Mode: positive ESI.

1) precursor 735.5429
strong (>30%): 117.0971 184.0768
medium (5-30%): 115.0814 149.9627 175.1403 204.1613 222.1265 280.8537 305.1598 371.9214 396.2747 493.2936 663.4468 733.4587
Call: Tentatively the lipid SM 37:5;O3 (C42H77N2O7P, [M+H-H2O]+). Eluted at 591 s.

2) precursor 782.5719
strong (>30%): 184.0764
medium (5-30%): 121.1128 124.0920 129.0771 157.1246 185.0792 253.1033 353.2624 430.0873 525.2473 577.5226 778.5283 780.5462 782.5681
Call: Tentative composition C44H81NO8P+. Likely class: Glycerophospholipids. Eluted at 581 s.
Peak formulas, by exact mass: m/z 184.0764 C12H10NO+; m/z 782.5681 C44H81NO8P+ precursor

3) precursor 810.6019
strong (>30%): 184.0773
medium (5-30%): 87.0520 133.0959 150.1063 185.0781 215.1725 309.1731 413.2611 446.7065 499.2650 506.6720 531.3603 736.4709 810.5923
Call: Tentative composition C46H85NO8P+. Eluted at 595 s.

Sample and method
Sample origin: Mus musculus
Mass spectrometer: maXis
Preparation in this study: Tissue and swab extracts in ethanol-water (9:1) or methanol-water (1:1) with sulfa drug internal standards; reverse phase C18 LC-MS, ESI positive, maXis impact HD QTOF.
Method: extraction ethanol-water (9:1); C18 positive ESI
Genotype: specific pathogen free
Health: healthy
Sex: female
Extract: ethanol-water (9:1)
Data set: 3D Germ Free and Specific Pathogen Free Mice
Tags: mouse
